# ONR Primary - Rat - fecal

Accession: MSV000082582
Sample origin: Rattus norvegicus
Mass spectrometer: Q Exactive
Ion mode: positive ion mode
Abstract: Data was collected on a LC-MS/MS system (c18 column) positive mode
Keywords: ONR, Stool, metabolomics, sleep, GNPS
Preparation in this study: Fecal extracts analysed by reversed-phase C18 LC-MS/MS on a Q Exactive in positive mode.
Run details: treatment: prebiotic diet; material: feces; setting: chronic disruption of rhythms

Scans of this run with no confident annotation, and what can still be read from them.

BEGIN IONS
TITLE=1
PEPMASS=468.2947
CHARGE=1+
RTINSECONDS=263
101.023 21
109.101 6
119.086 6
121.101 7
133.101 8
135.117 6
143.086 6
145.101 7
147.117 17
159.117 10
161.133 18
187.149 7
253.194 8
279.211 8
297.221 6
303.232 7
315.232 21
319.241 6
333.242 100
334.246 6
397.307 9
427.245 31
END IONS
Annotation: Likely formula C25H38O7 ([M+NH4]+, ion C25H42NO7+). A better scan would help confirm this.
Peaks: 333.242 C21H33O3+; 319.241 C24H31+; 315.232 C21H31O2+; 303.232 C20H31O2+; 253.194 C19H25+; 187.149 C14H19+; 161.133 C12H17+; 159.117 C12H15+; 147.117 C11H15+; 145.101 C11H13+; 143.086 C11H11+; 135.117 C10H15+; 133.101 C10H13+; 121.101 C9H13+; 119.086 C9H11+; 109.101 C8H13+; 101.023 C4H5O3+

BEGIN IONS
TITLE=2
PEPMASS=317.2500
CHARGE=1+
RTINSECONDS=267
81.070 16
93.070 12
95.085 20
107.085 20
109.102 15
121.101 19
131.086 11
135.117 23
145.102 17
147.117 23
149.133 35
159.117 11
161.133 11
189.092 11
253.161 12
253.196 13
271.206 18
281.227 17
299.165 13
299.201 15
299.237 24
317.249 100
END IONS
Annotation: Fragments with one fitting formula: 159.117 C12H15+, 109.102 C8H13+, 107.085 C8H11+, 95.085 C7H11+, 93.070 C7H9+, 81.070 C6H9+.

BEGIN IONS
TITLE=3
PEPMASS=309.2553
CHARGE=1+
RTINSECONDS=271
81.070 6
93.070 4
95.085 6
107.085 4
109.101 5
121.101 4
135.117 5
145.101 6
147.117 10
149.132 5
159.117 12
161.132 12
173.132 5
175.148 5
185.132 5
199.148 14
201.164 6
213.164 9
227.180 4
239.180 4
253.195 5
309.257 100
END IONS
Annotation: Fragments with one fitting formula: 173.132 C13H17+, 161.132 C12H17+, 159.117 C12H15+, 149.132 C11H17+, 147.117 C11H15+, 145.101 C11H13+, 135.117 C10H15+, 121.101 C9H13+, 109.101 C8H13+, 107.085 C8H11+, 95.085 C7H11+, 93.070 C7H9+, 81.070 C6H9+.

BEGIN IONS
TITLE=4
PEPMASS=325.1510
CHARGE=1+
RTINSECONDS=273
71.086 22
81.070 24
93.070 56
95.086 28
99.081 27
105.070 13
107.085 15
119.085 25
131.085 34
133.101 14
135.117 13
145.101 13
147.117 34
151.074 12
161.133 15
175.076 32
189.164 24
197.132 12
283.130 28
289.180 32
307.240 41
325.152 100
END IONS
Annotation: [M+Na]+ of C17H22N2O3; a weak lead is CCC1=C(C)C(=O)NC1=Cc1[nH]c(C)c(CCC(=O)O)c1C or something close to it. Class: Tetrapyrroles and derivatives. This ion alone may not settle the call.
Peaks: 325.152 C17H22N2NaO3+ precursor; 283.130 C16H20NaO3+; 197.132 C15H17+; 189.164 C14H21+; 175.076 C11H11O2+; 161.133 C12H17+; 151.074 C9H11O2+; 147.117 C11H15+; 145.101 C11H13+; 135.117 C10H15+; 133.101 C10H13+; 131.085 C10H11+; 119.085 C9H11+; 107.085 C8H11+; 105.070 C8H9+; 99.081 C6H11O+; 95.086 C7H11+; 93.070 C7H9+; 81.070 C6H9+; 71.086 C5H11+

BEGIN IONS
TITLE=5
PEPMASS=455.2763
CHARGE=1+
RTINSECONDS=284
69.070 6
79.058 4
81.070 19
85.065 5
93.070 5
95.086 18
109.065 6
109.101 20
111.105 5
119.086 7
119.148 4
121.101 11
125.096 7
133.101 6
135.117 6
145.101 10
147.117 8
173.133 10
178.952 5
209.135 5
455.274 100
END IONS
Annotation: Best ion formula, uncertain: C26H40NaO5+.
Peaks: 455.274 C26H40NaO5+ precursor; 173.133 C13H17+; 147.117 C11H15+; 145.101 C11H13+; 135.117 C10H15+; 133.101 C10H13+; 125.096 C8H13O+; 121.101 C9H13+; 119.086 C9H11+; 109.101 C8H13+; 109.065 C7H9O+; 95.086 C7H11+; 93.070 C7H9+; 85.065 C5H9O+; 81.070 C6H9+; 69.070 C5H9+

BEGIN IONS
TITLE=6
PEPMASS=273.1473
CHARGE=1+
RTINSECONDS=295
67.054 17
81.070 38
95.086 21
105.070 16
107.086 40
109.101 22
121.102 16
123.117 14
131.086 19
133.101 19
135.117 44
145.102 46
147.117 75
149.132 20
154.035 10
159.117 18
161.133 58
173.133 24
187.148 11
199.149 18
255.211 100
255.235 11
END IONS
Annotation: Precursor loses C3H2O3 to 187.148. Fragments with one fitting formula: 173.133 C13H17+, 161.133 C12H17+, 159.117 C12H15+, 149.132 C11H17+, 147.117 C11H15+, 145.102 C11H13+, 135.117 C10H15+, 133.101 C10H13+, 131.086 C10H11+, 123.117 C9H15+, 121.102 C9H13+, 109.101 C8H13+, 107.086 C8H11+, 105.070 C8H9+, 95.086 C7H11+, 81.070 C6H9+, 67.054 C5H7+.

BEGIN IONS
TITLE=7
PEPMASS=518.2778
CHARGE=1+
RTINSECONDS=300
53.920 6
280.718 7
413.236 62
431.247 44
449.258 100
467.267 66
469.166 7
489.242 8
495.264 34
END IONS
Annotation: Candidate ion formulas, none certain: C25H46NO6P2+ 0.11.

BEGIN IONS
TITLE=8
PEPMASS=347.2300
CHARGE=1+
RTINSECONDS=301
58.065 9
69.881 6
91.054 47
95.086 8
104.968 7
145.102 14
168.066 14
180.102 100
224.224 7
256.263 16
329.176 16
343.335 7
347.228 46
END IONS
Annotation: Fragments with one fitting formula: 168.066 C8H10NO3+, 145.102 C11H13+, 95.086 C7H11+, 91.054 C7H7+, 58.065 C3H8N+.

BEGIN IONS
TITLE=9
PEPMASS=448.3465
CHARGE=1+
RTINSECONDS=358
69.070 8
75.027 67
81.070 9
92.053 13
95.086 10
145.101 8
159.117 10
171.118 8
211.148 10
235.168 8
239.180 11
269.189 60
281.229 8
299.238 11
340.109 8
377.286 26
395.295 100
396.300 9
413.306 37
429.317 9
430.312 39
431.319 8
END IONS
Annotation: Fragments with one fitting formula: 159.117 C12H15+, 145.101 C11H13+, 95.086 C7H11+, 81.070 C6H9+, 69.070 C5H9+.

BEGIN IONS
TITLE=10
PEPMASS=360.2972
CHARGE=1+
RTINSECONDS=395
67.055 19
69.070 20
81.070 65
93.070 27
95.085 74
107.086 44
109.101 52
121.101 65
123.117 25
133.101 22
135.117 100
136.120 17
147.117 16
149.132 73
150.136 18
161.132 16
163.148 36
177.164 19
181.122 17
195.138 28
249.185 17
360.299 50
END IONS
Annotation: Tentatively Lithocholic acid, CC(CCC(=O)O)C1CCC2C3CCC4CC(O)CCC4(C)C3CCC12C (C24H40O3, [M+H-H2O]+). The selected precursor is its M+1 isotope peak.

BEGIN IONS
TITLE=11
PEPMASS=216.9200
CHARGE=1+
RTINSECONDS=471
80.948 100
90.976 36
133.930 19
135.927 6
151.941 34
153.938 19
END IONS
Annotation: Likely inorganic or metal-containing ion.

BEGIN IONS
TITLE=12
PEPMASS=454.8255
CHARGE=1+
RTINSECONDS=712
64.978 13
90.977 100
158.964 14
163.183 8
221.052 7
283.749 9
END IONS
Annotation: Likely inorganic or metal-containing ion.

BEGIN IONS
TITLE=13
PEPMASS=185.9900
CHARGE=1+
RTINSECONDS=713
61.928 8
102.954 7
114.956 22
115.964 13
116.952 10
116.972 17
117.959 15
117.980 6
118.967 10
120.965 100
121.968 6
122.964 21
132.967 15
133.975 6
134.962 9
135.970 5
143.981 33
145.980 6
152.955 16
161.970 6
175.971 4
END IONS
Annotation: Likely inorganic or metal-containing ion.
